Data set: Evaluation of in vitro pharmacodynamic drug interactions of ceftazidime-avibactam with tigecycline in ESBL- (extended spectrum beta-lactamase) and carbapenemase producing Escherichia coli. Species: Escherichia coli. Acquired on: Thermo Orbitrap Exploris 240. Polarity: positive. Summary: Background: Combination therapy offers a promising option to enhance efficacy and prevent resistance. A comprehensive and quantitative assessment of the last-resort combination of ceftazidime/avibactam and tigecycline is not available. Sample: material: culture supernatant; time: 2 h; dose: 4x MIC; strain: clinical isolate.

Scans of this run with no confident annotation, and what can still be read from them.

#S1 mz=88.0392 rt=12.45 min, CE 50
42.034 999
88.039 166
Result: C3H6NO2+; most likely C3H5NO2 as [M+H]+. No structure assigned. This scan alone may not settle the call.
Candidates for C3H5NO2 [M+H]+, with the chance of each: 2-Oxazolidinone, O=C1NCCO1, p=29% | Dehydroalanine, C=C(N)C(=O)O, p=4% | not listed, p=67%
Annotated peaks: 88.039 C3H6NO2+ (precursor) | 42.034 C2H4N+ loss of CH2O2

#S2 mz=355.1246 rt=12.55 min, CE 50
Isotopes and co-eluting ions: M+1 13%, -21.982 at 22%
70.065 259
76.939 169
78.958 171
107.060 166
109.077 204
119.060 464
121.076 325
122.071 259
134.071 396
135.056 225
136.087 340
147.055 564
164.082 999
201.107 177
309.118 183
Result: Low-mass fragments fit 134.071 C7H8N3+, 122.071 C6H8N3+, 121.076 C7H9N2+, 119.060 C7H7N2+, 107.060 C6H7N2+, 70.065 C4H8N+. Often a marker: 70.065 (proline immonium); isomers are possible. Formula: undetermined. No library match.

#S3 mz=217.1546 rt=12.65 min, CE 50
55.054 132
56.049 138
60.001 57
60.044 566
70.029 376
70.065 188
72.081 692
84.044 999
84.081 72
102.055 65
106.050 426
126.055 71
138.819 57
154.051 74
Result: C10H21N2O3+; most likely C10H20N2O3 as [M+H]+. No structure assigned. Likely class: Carboxylic acids and derivatives. The spectrum may be mixed.
Annotated peaks: 106.050 C3H8NO3+ | 102.055 C4H8NO2+ | 84.081 C5H10N+ | 84.044 C4H6NO+ | 72.081 C4H10N+ | 70.065 C4H8N+ | 70.029 C3H4NO+ | 60.044 C2H6NO+ | 56.049 C3H6N+ | 55.054 C4H7+

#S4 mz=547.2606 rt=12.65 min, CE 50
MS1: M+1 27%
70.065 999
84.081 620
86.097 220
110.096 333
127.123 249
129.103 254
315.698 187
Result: Low-mass fragments fit 127.123 C7H15N2+, 110.096 C7H12N+, 86.097 C5H12N+, 84.081 C5H10N+, 70.065 C4H8N+. Often a marker: 86.097 (leucine or isoleucine immonium), 84.081 (lysine or pipecolate immonium), 70.065 (proline immonium); isomers are possible. Formula candidates: C23H39N4O11+ (78% of fragment height). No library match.

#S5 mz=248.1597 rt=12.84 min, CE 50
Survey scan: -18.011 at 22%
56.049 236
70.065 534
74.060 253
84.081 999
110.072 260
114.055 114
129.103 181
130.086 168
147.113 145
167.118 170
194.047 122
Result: Likely Thr-Lys, CC(O)C(N)C(=O)NC(CCCCN)C(=O)O or a close isomer (C10H21N3O4, [M+H]+). Likely class: Carboxylic acids and derivatives.
Candidates for C10H21N3O4 [M+H]+, with the chance of each: Thr-Lys, CC(O)C(N)C(=O)NC(CCCCN)C(=O)O, p=71% | not listed, p=29%
Annotated peaks: 167.118 C9H15N2O+ loss of CH7NO3 | 147.113 C6H15N2O2+ | 130.086 C6H12NO2+ | 129.103 C6H13N2O+ | 114.055 C5H8NO2+ | 110.072 C5H8N3+ | 84.081 C5H10N+ | 74.060 C3H8NO+ | 70.065 C4H8N+ | 56.049 C3H6N+

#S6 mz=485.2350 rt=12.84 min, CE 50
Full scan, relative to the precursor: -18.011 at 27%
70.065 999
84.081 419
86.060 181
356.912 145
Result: Tentative composition C20H33N6O8+.
Annotated peaks: 86.060 C4H8NO+ | 84.081 C5H10N+ | 70.065 C4H8N+

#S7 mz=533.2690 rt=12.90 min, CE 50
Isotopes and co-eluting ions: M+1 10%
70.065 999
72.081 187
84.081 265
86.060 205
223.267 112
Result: Low-mass fragments fit 86.060 C4H8NO+, 84.081 C5H10N+, 72.081 C4H10N+, 70.065 C4H8N+. Often a marker: 84.081 (lysine or pipecolate immonium), 70.065 (proline immonium); isomers are possible. Formula candidates: C24H41N2O11+ (88% of fragment height). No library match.

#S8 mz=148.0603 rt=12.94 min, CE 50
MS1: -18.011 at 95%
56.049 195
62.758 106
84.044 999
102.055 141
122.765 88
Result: Likely glutamic acid, NC(CCC(=O)O)C(=O)O or a close isomer (C5H9NO4, [M+H]+). Likely class: Carboxylic acids and derivatives.
Candidates for C5H9NO4 [M+H]+, with the chance of each: glutamic acid, NC(CCC(=O)O)C(=O)O, p=47% | not listed, p=53%
Annotated peaks: 102.055 C4H8NO2+ loss of CH2O2 | 84.044 C4H6NO+ loss of CH2O2 + H2O | 56.049 C3H6N+ loss of C2H4O4

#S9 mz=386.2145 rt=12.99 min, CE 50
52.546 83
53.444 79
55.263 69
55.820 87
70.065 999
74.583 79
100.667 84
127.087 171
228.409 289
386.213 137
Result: C15H28N7O5+; most likely C15H27N7O5 as [M+H]+. No structure assigned. Likely class: Polypeptides. This scan alone may not settle the call.
Candidates for C15H27N7O5 [M+H]+, with the chance of each: NCC(=O)NCC(=O)N1CCCC1C(=O)NC(CCCN=C(N)N)C(=O)O, p=11% | not listed, p=89%
Annotated peaks: 386.213 C15H28N7O5+ (precursor) | 127.087 C6H11N2O+ | 70.065 C4H8N+

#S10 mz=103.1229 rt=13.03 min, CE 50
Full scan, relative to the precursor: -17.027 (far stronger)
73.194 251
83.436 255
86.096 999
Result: [M+H]+ of C5H14N2; best candidate, uncertain: Cadaverine, NCCCCCN. Likely class: Organonitrogen compounds. This scan alone may not settle the call.
Candidates for C5H14N2 [M+H]+, with the chance of each: Cadaverine, NCCCCCN, p=70% | not listed, p=30%
Annotated peaks: 86.096 C5H12N+ loss of NH3

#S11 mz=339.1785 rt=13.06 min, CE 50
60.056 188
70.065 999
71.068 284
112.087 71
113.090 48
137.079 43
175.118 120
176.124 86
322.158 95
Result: Low-mass fragments fit 112.087 C5H10N3+, 70.065 C4H8N+. Often a marker: 70.065 (proline immonium); isomers are possible. Formula: undetermined. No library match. The spectrum may be mixed.

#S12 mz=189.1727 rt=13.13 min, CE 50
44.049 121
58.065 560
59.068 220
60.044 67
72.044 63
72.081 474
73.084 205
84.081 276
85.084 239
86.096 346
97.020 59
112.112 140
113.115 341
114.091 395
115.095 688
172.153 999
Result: Low-mass fragments fit 114.091 C6H12NO+, 112.112 C7H14N+, 86.096 C5H12N+, 84.081 C5H10N+, 72.081 C4H10N+, 60.044 C2H6NO+, 58.065 C3H8N+, 44.049 C2H6N+. Often a marker: 86.096 (leucine or isoleucine immonium), 84.081 (lysine or pipecolate immonium); isomers are possible. Formula: undetermined. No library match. The spectrum may be mixed.

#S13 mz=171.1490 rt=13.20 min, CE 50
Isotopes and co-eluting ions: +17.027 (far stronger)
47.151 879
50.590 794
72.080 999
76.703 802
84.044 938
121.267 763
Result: Ion formula C9H19N2O+; adduct and structure open. This scan alone may not settle the call. Much of the strong signal is not assigned to this ion.

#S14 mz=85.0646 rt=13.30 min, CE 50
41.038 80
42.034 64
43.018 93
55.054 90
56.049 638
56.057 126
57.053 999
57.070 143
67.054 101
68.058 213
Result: Tentative composition C5H9O+. The spectrum may be mixed.

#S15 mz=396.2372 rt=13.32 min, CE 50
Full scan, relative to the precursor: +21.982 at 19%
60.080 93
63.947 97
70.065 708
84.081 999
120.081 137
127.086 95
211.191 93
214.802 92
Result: Formula candidates: C21H34NO6+ (67% of fragment height). If C21H34NO6+: assigned ions: 120.081 C8H10N+, 84.081 C5H10N+, 70.065 C4H8N+, 60.080 C3H10N+. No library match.
